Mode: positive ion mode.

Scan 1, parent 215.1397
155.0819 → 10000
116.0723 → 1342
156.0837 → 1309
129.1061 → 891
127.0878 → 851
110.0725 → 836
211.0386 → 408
Best ion formula, uncertain: C10H19N2O3+. The call may need more than this one scan. RT = 127 s

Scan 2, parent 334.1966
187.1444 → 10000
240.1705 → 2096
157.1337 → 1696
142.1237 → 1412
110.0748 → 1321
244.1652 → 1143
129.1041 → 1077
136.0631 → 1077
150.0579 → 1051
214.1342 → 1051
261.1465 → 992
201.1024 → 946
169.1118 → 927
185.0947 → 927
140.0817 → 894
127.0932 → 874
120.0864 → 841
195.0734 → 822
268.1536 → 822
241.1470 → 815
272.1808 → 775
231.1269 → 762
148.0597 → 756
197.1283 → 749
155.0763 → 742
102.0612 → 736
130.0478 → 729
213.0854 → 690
C14H28N3O6+; most likely C14H27N3O6 as [M+H]+. No structure assigned. Class: Polypeptides. This scan alone may not settle the call. RT = 137 s.
Ranked candidates for C14H27N3O6 [M+H]+: 9% Leu-Thr-Thr, CC(C)CC(N)C(=O)NC(C(=O)NC(C(=O)O)C(C)O)C(C)O; 3% Ile-Thr-Thr, CCC(C)C(N)C(=O)NC(C(=O)NC(C(=O)O)C(C)O)C(C)O; 3% Thr-Ile-Thr, CCC(C)C(NC(=O)C(N)C(C)O)C(=O)NC(C(=O)O)C(C)O; 85% something else

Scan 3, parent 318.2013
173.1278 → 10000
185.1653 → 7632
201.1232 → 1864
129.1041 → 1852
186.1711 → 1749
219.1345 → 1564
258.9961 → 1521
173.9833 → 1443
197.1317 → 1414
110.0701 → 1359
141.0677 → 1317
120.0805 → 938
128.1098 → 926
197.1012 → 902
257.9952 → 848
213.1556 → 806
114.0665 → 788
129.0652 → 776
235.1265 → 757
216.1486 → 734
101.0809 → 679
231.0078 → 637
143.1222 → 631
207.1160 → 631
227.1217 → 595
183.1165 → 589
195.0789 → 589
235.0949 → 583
Best ion formula, uncertain: C14H28N3O5+. RT = 138 s.
Ranked candidates for C14H27N3O5 [M+H]+: 15% Val-Leu-Ser, CC(C)CC(NC(=O)C(N)C(C)C)C(=O)NC(CO)C(=O)O; 8% Ser-Leu-Val, CC(C)CC(NC(=O)C(N)CO)C(=O)NC(C(=O)O)C(C)C; 5% Leu-Val-Ser, CC(C)CC(N)C(=O)NC(C(=O)NC(CO)C(=O)O)C(C)C; 4% Val-Ile-Ser, CCC(C)C(NC(=O)C(N)C(C)C)C(=O)NC(CO)C(=O)O; 68% something else

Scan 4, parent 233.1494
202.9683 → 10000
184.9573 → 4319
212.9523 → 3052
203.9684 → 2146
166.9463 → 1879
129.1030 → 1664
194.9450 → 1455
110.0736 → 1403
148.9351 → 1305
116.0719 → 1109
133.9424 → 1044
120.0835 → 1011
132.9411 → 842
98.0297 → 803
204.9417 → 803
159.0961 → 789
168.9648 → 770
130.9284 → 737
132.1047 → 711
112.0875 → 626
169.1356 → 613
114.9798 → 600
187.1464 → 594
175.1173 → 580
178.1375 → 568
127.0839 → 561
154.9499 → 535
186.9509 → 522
Best ion formula, uncertain: C10H21N2O4+. This scan alone may not settle the call. Much of the strong signal is not assigned to this ion. RT = 148 s

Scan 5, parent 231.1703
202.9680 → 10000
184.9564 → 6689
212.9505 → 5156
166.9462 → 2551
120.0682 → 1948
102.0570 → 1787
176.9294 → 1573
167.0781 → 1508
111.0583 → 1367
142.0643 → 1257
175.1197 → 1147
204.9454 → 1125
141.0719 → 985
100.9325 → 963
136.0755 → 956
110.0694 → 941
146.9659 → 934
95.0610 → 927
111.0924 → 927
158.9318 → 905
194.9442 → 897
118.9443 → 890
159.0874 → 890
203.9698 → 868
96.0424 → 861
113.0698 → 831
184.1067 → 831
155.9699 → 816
Reads as inorganic or metal-containing ion. This scan alone may not settle the call. RT = 167 s

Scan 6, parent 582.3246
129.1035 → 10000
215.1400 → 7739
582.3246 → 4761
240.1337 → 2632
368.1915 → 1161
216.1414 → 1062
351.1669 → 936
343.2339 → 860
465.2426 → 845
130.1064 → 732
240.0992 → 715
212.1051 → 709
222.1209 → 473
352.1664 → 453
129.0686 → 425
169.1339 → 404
C26H44N7O8+; most likely C26H43N7O8 as [M+H]+. No structure assigned. Class: Polypeptides. RT = 185 s

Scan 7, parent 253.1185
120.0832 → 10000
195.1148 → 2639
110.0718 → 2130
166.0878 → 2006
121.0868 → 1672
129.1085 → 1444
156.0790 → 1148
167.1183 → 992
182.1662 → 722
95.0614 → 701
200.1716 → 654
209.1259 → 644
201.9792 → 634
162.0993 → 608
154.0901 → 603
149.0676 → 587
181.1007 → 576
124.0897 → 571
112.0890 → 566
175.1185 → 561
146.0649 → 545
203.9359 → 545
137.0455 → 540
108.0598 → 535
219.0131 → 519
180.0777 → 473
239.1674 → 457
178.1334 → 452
Composition C12H17N2O4+; not identified further. This scan alone may not settle the call. Much of the strong signal is not assigned to this ion. RT = 199 s

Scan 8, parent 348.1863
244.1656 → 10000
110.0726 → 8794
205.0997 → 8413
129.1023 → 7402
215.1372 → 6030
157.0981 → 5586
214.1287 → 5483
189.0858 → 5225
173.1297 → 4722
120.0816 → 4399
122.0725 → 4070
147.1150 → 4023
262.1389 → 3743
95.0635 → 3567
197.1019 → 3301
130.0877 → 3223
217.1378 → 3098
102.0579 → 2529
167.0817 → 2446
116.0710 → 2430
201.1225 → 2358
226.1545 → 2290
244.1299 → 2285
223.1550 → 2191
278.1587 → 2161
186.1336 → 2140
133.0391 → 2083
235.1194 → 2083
Mass differences fit C6H10O5 to 186.1336. Low-mass fragments fit 129.1023 C6H13N2O+, 116.0710 C5H10NO2+. Formula: undetermined. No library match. RT = 203 s

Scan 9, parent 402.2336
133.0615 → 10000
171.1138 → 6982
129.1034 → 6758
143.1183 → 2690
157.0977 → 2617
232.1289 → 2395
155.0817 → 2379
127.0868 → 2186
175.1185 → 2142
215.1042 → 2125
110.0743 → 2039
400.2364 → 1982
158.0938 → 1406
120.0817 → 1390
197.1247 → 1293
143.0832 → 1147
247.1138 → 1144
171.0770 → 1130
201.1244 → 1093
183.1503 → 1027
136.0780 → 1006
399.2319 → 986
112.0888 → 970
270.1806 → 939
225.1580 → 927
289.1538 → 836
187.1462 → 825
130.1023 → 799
Low-mass fragments fit 143.1183 C7H15N2O+, 127.0868 C6H11N2O+. Formula: undetermined. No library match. RT = 218 s

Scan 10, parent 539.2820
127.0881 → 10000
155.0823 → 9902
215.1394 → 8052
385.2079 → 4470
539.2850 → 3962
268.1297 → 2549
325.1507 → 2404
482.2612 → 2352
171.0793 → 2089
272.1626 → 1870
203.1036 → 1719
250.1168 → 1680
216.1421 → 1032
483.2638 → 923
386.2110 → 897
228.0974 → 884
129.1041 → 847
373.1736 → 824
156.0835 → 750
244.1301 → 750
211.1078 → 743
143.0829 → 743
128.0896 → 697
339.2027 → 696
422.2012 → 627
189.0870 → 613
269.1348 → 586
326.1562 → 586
C24H39N6O8+; most likely C24H38N6O8 as [M+H]+. No structure assigned. Class: Polypeptides. RT = 221 s.
Ranked candidates for C24H38N6O8 [M+H]+: 21% CC(C)C(NC(=O)C1CCCN1C(=O)CNC(=O)C1CC(O)CN1C(=O)C1CCCN1C(=O)CN)C(=O)O (in silico); 79% something else

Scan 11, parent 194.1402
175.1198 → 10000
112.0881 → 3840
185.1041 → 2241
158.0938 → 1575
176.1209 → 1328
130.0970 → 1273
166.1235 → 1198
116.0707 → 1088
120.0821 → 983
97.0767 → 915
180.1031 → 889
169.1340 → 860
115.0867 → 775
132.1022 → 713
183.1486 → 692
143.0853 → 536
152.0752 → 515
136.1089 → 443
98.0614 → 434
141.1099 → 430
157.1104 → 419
Low-mass fragments fit 132.1022 C6H14NO2+, 115.0867 C5H11N2O+, 97.0767 C5H9N2+. Formula: undetermined. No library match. RT = 223 s

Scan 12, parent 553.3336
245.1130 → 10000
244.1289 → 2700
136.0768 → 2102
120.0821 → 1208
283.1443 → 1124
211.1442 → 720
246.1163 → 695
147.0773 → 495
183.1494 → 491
Tentatively CC(C)CC(N)C(=O)N1CCCC1C(=O)NC(C(=O)N1CCCC1C(=O)NC(CCC(N)=O)C(=O)O)C(C)C or a related isomer (C26H44N6O7, [M+H]+). RT = 247 s.
Ranked candidates for C26H44N6O7 [M+H]+: 56% CC(C)CC(N)C(=O)N1CCCC1C(=O)NC(C(=O)N1CCCC1C(=O)NC(CCC(N)=O)C(=O)O)C(C)C; 5% CCC(C)C(N)C(=O)N1CCCC1C(=O)NC(C(=O)N1CCCC1C(=O)NC(CCC(N)=O)C(=O)O)C(C)C (in silico); 39% something else

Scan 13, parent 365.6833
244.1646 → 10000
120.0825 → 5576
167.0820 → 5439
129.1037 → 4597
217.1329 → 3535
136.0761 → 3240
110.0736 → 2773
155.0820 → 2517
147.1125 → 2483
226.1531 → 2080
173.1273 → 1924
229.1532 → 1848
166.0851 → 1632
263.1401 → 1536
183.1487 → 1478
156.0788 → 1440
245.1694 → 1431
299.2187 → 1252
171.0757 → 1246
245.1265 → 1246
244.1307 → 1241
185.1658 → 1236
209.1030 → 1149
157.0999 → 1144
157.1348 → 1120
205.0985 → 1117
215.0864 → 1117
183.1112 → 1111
Low-mass fragments fit 157.0999 C12H13+, 136.0761 C8H10NO+. Formula: undetermined. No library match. RT = 248 s

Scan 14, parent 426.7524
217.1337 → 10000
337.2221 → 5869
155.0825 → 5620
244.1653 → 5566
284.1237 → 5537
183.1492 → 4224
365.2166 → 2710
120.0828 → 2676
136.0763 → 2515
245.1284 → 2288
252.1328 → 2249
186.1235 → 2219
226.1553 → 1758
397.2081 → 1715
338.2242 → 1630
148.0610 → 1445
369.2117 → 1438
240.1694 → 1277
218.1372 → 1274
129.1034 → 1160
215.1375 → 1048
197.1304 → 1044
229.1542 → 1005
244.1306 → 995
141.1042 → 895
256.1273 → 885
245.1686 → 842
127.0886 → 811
Low-mass fragments fit 136.0763 C8H10NO+. Formula: undetermined. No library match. RT = 255 s

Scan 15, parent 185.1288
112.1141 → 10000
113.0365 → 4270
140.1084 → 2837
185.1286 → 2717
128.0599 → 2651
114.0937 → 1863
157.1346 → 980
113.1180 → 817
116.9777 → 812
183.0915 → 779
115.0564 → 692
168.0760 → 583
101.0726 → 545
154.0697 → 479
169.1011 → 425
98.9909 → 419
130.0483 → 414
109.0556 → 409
Mass differences fit CH3NO to 140.1084. Composition C9H17N2O2+; not identified further. This scan alone may not settle the call. Much of the strong signal is not assigned to this ion. RT = 270 s

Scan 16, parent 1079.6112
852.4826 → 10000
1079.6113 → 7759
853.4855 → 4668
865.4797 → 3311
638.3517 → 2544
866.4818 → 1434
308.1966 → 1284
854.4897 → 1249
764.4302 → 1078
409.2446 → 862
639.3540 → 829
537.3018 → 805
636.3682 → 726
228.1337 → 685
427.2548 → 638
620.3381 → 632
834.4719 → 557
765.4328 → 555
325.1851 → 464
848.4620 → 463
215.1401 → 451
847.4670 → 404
C49H83N12O15+; most likely C49H82N12O15 as [M+H]+. No structure assigned. Class: Polypeptides. This scan alone may not settle the call. RT = 277 s.
Ranked candidates for C49H82N12O15 [M+H]+: 28% CCC(C)C(NC(=O)C(N)CC(N)=O)C(=O)N1CCCC1C(=O)N1CCCC1C(=O)NC(CC(C)C)C(=O)NC(C(=O)NC(CCC(N)=O)C(=O)NC(C(=O)N1CCCC1C(=O)NC(C(=O)O)C(C)C)C(C)O)C(C)O; 72% something else

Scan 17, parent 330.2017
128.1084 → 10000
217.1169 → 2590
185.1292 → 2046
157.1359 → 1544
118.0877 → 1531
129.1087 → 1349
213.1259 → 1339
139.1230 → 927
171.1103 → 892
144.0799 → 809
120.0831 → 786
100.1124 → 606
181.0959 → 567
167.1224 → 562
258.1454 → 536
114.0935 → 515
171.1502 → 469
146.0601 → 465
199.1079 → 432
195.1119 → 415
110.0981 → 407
Low-mass fragments fit 139.1230 C8H15N2+, 100.1124 C6H14N+. Formula: undetermined. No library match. RT = 297 s

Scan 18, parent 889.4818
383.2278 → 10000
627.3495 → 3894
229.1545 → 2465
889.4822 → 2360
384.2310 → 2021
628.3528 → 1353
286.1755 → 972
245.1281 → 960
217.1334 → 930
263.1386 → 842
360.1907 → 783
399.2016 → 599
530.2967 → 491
Tentatively CCC(C)C(NC(=O)C1CCCN1C(=O)CNC(=O)C1CCCN1C(=O)C(Cc1ccccc1)NC(=O)C1CCCN1C(=O)C(Cc1ccc(O)cc1)NC(=O)C(N)C(C)C)C(=O)O or a related isomer (C46H64N8O10, [M+H]+). Class: Carboxylic acids and derivatives. RT = 304 s.
Ranked candidates for C46H64N8O10 [M+H]+: 38% CCC(C)C(NC(=O)C1CCCN1C(=O)CNC(=O)C1CCCN1C(=O)C(Cc1ccccc1)NC(=O)C1CCCN1C(=O)C(Cc1ccc(O)cc1)NC(=O)C(N)C(C)C)C(=O)O; 62% something else

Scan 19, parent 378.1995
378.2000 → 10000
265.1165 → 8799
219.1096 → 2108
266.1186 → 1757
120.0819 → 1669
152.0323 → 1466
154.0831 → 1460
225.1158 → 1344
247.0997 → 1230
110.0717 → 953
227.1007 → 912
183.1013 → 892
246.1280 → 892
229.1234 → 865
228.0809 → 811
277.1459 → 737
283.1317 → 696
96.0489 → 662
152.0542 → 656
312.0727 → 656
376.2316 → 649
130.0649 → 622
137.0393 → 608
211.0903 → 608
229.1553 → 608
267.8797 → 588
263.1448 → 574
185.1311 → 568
C17H29N3NaO5+; most likely C17H29N3O5 as [M+Na]+. No structure assigned. Another ion of the same compound would help confirm this. RT = 335 s

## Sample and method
Organism: Cutibacterium acnes
Instrument: maXis
Sample: material: culture supernatant XAD16 extract; method: C18 reversed phase, ESI positive, maXis Q-TOF; treatment: monoculture; medium: BHI liquid medium; setting: anaerobic culture; strain: KPA171202
Data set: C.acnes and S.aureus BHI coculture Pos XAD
